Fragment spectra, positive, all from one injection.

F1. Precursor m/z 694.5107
strong (>30%): 261.2213 [C18H29O+] 307.2632 [C20H35O2+]
medium (5-30%): 81.0705 [C6H9+] 89.0602 [C4H9O2+] 95.0860 [C7H11+] 109.1015 [C8H13+] 133.0861 [C6H13O3+] 163.0601 [C6H11O5+] 243.2105 [C18H27+] 353.2685 [C21H37O4+]
ID: Likely formula C36H68O11 ([M+NH4]+, ion C36H72NO11+). Estimated probability 0.86. RT 7.5 min.
Candidates for C36H68O11 [M+NH4]+, with the chance of each: CCCCCC=CCC=CCCCCCCCC(=O)OCCOCCOCCOCCOCCOCCOCCOCCOCCO (in silico), p=22% | none of these, p=78%

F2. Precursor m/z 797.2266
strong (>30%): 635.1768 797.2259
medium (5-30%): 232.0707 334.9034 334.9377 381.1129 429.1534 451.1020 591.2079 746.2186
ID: Mass differences fit C6H10O5 to 635.1768. No formula scored well. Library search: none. RT 5.0 min.

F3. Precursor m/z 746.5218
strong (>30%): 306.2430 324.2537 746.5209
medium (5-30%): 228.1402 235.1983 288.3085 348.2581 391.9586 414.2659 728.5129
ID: Formula candidates: C38H77NNaO9S+ (score 0.10, explains 84%). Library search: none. RT 7.3 min.

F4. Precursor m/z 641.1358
strong (>30%): 303.0499 [C15H11O7+]
medium (5-30%): 577.9114 641.1351 [C27H29O18+ precursor]
weak (<5%): 479.0827 [C21H19O13+]
ID: Likely formula C27H28O18 ([M+H]+, ion C27H29O18+). Class: Flavonoids. Estimated probability 0.71. RT 7.4 min.

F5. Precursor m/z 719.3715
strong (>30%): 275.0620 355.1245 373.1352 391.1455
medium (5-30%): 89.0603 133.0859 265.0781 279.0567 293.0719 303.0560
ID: Small ions: 89.0603 C4H9O2+. Formula candidates: C42H56O8P+ (score 0.15, explains 97%). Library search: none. RT 6.1 min.

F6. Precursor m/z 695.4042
strong (>30%): 89.0602 [C4H9O2+] 133.0857 [C6H13O3+] 367.1790 [C16H31O7S+]
medium (5-30%): 58.0422 73.0291 [C3H5O2+] 87.0445 [C4H7O2+] 102.0681 124.0808 177.1120 [C8H17O4+] 385.1898 [C16H33O8S+]
ID: Tentative composition C34H63O12S+. Estimated probability 0.61. RT 6.1 min.
Candidates for C34H62O12S [M+H]+, with the chance of each: CCCCCCCCCCc1ccc(S(=O)(=O)OCCOCCOCCOCCOCCOCCOCCOCCOCCO)cc1, p=11% | none of these, p=89%

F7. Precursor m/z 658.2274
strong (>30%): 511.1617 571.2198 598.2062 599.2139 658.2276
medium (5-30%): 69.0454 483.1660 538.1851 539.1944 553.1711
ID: Mass differences fit C2H4O2 to 598.2062. Small ions: 69.0454 C3H5N2+. Formula candidates: C36H36NO11+ (score 0.33, explains 90%). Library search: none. RT 8.0 min.

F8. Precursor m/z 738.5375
strong (>30%): 307.2632 [C20H35O2+]
medium (5-30%): 89.0603 [C4H9O2+] 95.0860 [C7H11+] 133.0860 [C6H13O3+] 177.1124 [C8H17O4+]
weak (<5%): 81.0706 351.2891 [C22H39O3+]
ID: Likely CCCCCC=CCC=CCCCCCCCC(=O)OCCOCCOCCOCCOCCOCCOCCOCCOCCOCCO or a close isomer (C38H72O12, [M+NH4]+). Estimated probability 0.70. RT 7.4 min.
Candidates for C38H72O12 [M+NH4]+, with the chance of each: CCCCCC=CCC=CCCCCCCCC(=O)OCCOCCOCCOCCOCCOCCOCCOCCOCCOCCO, p=70% | none of these, p=30%

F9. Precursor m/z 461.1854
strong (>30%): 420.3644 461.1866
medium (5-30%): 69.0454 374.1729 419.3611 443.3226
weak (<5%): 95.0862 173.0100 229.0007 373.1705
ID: Small ions: 95.0862 C7H11+, 69.0454 C3H5N2+. No formula scored well. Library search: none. RT 8.2 min.

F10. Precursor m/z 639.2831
strong (>30%): 171.0140 552.2730 621.2719 [C36H37N4O6+ loss of H2O] 639.2831 [C36H39N4O7+ precursor]
medium (5-30%): 69.0454 [C3H5N2+] 283.2632 311.2943 312.2977 535.2703 579.2601 [C34H35N4O5+ loss of C2H4O2]
ID: Tentative composition C36H39N4O7+. Class: Tetrapyrroles and derivatives. Estimated probability 0.75. RT 8.3 min.

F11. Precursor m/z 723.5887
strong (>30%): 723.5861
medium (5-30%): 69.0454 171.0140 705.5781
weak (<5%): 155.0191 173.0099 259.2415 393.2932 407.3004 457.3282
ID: Mass differences fit H2O to 705.5781. Small ions: 69.0454 C3H5N2+. No formula scored well. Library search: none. RT 7.8 min.

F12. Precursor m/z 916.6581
strong (>30%): 89.0602 [C4H9O2+] 309.2790 [C20H37O2+]
medium (5-30%): 87.0444 [C4H7O2+] 133.0860 [C6H13O3+] 335.0839 [C9H19O13+] 335.1197 [C10H23O12+] 670.4197 746.1290
weak (<5%): 177.1126 [C8H17O4+] 279.0952
ID: Likely CCCCCCCCC=CCCCCCCCC(=O)OCCOCCOCCOCCOCCOCCOCCOCCOCCOCCOCCOCCOCCOCCO or a close isomer (C46H90O16, [M+NH4]+). Estimated probability 0.73. RT 8.5 min.
Candidates for C46H90O16 [M+NH4]+, with the chance of each: CCCCCCCCC=CCCCCCCCC(=O)OCCOCCOCCOCCOCCOCCOCCOCCOCCOCCOCCOCCOCCOCCO, p=73% | none of these, p=27%

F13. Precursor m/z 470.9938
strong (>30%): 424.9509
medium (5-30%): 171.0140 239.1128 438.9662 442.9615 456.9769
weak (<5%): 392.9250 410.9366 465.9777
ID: Mass differences fit C2H4 to 442.9615, C2H6O to 424.9509. No formula scored well. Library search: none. RT 7.4 min.

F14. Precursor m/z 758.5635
strong (>30%): 283.2633 [C18H35O2+]
medium (5-30%): 69.0455 89.0603 [C4H9O2+] 133.0861 [C6H13O3+]
weak (<5%): 177.1121 [C8H17O4+] 758.5695 [C38H80NO13+ precursor]
ID: Likely CCCCCCCCCCCCCCCC(=O)OCCOCCOCCOCCOCCOCCOCCOCCOCCOCCOCCO or a close isomer (C38H76O13, [M+NH4]+). Estimated probability 0.71. RT 8.4 min.
Candidates for C38H76O13 [M+NH4]+, with the chance of each: CCCCCCCCCCCCCCCC(=O)OCCOCCOCCOCCOCCOCCOCCOCCOCCOCCOCCO, p=71% | none of these, p=29%

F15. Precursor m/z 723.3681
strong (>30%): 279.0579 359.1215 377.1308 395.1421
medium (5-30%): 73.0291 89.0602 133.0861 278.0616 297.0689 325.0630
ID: Small ions: 133.0861 C6H13O3+, 89.0602 C4H9O2+, 73.0291 C3H5O2+. Commonly read as 89.0602 (polyethylene glycol unit), though other structures fit. No formula scored well. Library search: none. RT 6.1 min.

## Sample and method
Source: Althaea officinalis
Acquired on: Orbitrap Fusion
Material: leaf
Setting: botanical garden, adult live plants
Dataset: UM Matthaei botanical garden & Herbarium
Tags: Plant peptides
MassIVE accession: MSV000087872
